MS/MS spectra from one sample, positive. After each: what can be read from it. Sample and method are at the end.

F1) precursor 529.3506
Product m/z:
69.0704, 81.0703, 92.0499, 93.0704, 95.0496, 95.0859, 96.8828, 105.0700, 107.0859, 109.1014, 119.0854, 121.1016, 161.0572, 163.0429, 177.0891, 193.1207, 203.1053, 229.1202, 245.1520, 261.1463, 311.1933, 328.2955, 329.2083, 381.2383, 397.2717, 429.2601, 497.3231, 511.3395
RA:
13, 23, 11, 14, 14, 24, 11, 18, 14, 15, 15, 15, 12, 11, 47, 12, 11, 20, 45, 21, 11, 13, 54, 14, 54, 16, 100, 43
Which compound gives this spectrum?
Fragments with one fitting formula: 119.0854 C9H11+, 109.1014 C8H13+, 107.0859 C8H11+, 105.0700 C8H9+, 95.0859 C7H11+, 95.0496 C6H7O+, 93.0704 C7H9+, 92.0499 C6H6N+, 81.0703 C6H9+, 69.0704 C5H9+. RT 6.0 min.

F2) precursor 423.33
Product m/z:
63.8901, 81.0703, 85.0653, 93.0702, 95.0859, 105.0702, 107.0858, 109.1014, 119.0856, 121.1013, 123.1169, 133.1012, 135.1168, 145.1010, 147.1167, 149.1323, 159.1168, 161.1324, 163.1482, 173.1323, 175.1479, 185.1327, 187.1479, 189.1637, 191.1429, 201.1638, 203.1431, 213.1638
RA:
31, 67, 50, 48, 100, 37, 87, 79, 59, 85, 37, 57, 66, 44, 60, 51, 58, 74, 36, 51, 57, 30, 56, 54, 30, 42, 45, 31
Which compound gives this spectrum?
Fragments with one fitting formula: 173.1323 C13H17+, 163.1482 C12H19+, 161.1324 C12H17+, 119.0856 C9H11+, 109.1014 C8H13+, 107.0858 C8H11+, 105.0702 C8H9+, 95.0859 C7H11+, 93.0702 C7H9+, 85.0653 C5H9O+, 81.0703 C6H9+. RT 6.0 min.

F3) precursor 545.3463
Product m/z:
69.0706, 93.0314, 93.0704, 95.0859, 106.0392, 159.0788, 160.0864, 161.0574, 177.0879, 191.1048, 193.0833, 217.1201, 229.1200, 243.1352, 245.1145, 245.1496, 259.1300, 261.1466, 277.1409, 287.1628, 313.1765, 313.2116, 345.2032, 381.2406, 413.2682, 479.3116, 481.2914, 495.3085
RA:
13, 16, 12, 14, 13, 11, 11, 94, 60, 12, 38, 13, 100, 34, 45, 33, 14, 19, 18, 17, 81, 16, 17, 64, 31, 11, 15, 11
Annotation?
Fragments with one fitting formula: 95.0859 C7H11+, 93.0704 C7H9+. RT 6.0 min.

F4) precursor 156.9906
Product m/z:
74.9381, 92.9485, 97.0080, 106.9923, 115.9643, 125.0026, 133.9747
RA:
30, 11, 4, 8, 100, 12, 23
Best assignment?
Likely inorganic or metal-containing ion. This scan alone may not settle the call. RT 6.0 min.

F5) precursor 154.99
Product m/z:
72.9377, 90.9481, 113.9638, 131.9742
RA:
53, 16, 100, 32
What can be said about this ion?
Likely inorganic or metal-containing ion. RT 6.0 min.

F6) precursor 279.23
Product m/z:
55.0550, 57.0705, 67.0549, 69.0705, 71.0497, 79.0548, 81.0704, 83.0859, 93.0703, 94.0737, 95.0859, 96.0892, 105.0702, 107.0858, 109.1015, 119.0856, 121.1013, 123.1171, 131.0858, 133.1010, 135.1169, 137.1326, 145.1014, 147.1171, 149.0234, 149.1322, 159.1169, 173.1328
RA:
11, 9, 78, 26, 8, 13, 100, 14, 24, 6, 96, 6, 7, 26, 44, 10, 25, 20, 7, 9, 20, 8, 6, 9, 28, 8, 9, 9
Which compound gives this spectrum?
Fragments with one fitting formula: 137.1326 C10H17+, 119.0856 C9H11+, 83.0859 C6H11+, 79.0548 C6H7+, 71.0497 C4H7O+, 69.0705 C5H9+, 67.0549 C5H7+, 57.0705 C4H9+. RT 6.0 min.

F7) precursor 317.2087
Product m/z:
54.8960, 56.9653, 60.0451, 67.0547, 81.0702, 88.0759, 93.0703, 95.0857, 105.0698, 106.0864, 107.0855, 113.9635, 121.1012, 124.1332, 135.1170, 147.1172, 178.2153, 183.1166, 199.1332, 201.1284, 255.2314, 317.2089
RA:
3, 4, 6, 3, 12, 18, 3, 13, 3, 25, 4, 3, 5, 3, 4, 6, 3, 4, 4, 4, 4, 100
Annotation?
Fragments with one fitting formula: 107.0855 C8H11+, 106.0864 C4H12NO2+, 105.0698 C8H9+, 95.0857 C7H11+, 93.0703 C7H9+, 88.0759 C4H10NO+, 81.0702 C6H9+, 67.0547 C5H7+. RT 5.9 min.

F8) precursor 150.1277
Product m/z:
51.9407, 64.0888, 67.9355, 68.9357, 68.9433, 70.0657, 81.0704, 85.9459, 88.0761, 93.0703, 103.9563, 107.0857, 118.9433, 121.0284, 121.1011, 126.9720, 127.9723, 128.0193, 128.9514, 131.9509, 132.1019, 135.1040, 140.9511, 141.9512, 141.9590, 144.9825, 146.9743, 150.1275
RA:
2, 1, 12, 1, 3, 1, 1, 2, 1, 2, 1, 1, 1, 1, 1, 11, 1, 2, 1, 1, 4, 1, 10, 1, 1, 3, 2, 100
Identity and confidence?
Fragments with one fitting formula: 107.0857 C8H11+, 93.0703 C7H9+, 81.0704 C6H9+, 70.0657 C4H8N+. RT 6.0 min.

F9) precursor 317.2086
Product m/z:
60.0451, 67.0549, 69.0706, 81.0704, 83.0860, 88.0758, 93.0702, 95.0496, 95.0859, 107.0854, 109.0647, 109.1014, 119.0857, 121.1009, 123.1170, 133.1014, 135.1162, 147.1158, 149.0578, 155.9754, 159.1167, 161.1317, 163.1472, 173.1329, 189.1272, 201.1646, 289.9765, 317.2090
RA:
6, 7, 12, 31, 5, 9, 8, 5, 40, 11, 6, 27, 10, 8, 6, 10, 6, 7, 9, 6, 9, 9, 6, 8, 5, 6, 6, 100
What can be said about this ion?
Fragments with one fitting formula: 119.0857 C9H11+, 109.1014 C8H13+, 109.0647 C7H9O+, 107.0854 C8H11+, 95.0859 C7H11+, 95.0496 C6H7O+, 93.0702 C7H9+, 88.0758 C4H10NO+, 83.0860 C6H11+, 81.0704 C6H9+, 67.0549 C5H7+. RT 6.0 min.

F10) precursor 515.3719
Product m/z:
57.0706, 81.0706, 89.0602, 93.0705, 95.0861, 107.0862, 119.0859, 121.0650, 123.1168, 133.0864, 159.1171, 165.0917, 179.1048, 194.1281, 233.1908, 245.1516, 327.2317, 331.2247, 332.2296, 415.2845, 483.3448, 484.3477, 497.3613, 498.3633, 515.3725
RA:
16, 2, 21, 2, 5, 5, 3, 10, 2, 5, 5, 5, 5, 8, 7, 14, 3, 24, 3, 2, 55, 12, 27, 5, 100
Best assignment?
Fragments with one fitting formula: 165.0917 C10H13O2+, 121.0650 C8H9O+, 119.0859 C9H11+, 107.0862 C8H11+, 95.0861 C7H11+, 89.0602 C4H9O2+. Commonly read as 89.0602 (polyethylene glycol unit), though other structures fit. RT 6.0 min.

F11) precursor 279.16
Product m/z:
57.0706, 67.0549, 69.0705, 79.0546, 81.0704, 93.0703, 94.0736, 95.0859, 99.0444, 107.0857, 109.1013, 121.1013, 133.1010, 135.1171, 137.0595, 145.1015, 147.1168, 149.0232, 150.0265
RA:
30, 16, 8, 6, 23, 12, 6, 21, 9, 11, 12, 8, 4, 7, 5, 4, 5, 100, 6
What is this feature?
Fragments with one fitting formula: 109.1013 C8H13+, 107.0857 C8H11+, 99.0444 C5H7O2+, 95.0859 C7H11+, 93.0703 C7H9+, 81.0704 C6H9+, 79.0546 C6H7+, 69.0705 C5H9+, 67.0549 C5H7+. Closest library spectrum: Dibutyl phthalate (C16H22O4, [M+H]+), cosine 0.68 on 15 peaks; too weak to name it. RT 6.0 min.

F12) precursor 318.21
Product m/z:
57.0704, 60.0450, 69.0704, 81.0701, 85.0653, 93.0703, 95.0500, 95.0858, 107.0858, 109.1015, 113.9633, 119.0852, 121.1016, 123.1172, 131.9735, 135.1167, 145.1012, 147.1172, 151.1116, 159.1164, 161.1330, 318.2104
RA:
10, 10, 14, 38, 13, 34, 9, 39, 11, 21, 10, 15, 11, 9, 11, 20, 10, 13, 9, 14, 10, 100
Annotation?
Fragments with one fitting formula: 109.1015 C8H13+, 107.0858 C8H11+, 95.0858 C7H11+, 93.0703 C7H9+, 85.0653 C5H9O+, 81.0701 C6H9+, 69.0704 C5H9+, 60.0450 C2H6NO+, 57.0704 C4H9+. RT 6.0 min.

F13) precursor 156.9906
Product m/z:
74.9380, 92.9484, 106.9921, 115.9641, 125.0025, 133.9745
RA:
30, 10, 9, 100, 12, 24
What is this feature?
Likely inorganic or metal-containing ion. This scan alone may not settle the call. RT 5.9 min.

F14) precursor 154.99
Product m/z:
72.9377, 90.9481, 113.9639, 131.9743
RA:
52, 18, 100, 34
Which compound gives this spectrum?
Likely inorganic or metal-containing ion. RT 5.9 min.

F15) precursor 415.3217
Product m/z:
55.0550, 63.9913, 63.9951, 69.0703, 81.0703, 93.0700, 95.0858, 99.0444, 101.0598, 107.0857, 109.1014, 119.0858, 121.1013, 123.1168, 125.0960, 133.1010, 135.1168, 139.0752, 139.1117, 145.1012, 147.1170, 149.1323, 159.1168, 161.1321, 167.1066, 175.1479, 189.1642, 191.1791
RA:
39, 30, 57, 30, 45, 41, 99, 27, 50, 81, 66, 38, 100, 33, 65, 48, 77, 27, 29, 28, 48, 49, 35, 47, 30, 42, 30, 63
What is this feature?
Fragments with one fitting formula: 161.1321 C12H17+, 139.1117 C9H15O+, 125.0960 C8H13O+, 119.0858 C9H11+, 109.1014 C8H13+, 107.0857 C8H11+, 101.0598 C5H9O2+, 99.0444 C5H7O2+, 95.0858 C7H11+, 93.0700 C7H9+, 81.0703 C6H9+, 69.0703 C5H9+. RT 5.9 min.

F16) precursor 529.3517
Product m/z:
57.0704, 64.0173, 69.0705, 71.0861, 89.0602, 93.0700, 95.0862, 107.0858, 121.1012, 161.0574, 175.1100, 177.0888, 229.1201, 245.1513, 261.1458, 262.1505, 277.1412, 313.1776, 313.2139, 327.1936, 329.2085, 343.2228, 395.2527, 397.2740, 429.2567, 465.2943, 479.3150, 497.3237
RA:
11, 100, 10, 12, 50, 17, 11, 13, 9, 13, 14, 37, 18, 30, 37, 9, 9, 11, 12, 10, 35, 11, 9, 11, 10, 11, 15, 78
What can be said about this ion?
Fragments with one fitting formula: 107.0858 C8H11+, 95.0862 C7H11+, 93.0700 C7H9+, 89.0602 C4H9O2+, 71.0861 C5H11+, 69.0705 C5H9+, 57.0704 C4H9+. Commonly read as 89.0602 (polyethylene glycol unit), though other structures fit. RT 5.9 min.

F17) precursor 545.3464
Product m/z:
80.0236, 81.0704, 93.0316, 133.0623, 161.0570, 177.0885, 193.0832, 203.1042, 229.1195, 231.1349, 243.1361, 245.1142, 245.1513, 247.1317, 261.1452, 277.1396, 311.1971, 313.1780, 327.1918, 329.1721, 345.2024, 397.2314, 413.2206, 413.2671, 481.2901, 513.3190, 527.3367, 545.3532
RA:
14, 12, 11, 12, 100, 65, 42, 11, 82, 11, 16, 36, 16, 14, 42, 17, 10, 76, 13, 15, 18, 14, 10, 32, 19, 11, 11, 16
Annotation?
Fragments with one fitting formula: 81.0704 C6H9+. RT 5.9 min.

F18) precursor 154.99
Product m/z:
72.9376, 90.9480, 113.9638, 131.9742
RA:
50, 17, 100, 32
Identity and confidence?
Likely inorganic or metal-containing ion. RT 6.0 min.

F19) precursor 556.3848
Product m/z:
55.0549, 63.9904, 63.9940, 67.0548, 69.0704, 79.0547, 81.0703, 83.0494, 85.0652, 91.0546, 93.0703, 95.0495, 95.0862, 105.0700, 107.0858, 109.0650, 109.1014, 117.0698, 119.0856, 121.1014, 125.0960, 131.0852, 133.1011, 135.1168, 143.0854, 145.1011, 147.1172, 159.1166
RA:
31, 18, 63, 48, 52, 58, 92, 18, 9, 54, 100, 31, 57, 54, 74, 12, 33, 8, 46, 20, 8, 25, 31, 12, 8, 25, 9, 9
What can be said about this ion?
Fragments with one fitting formula: 143.0854 C11H11+, 131.0852 C10H11+, 125.0960 C8H13O+, 119.0856 C9H11+, 117.0698 C9H9+, 109.1014 C8H13+, 109.0650 C7H9O+, 107.0858 C8H11+, 105.0700 C8H9+, 95.0862 C7H11+, 95.0495 C6H7O+, 93.0703 C7H9+, 91.0546 C7H7+, 85.0652 C5H9O+, 83.0494 C5H7O+, 81.0703 C6H9+, 79.0547 C6H7+, 69.0704 C5H9+, 67.0548 C5H7+, 55.0549 C4H7+. Commonly read as 91.0546 (benzyl or tropylium), though other structures fit. RT 6.0 min.

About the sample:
Sample origin: Euphorbiaceae
Mass spectrometer: Q-Exactive Plus
Preparation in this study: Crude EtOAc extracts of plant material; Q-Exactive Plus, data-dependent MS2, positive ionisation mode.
Extract: ethyl acetate
Material: plant crude extract
Setting: New Caledonia
Method: Q-Exactive Plus, ddMS2, positive mode
Study: New Caledonian Euphorbiaceae part1
Accession: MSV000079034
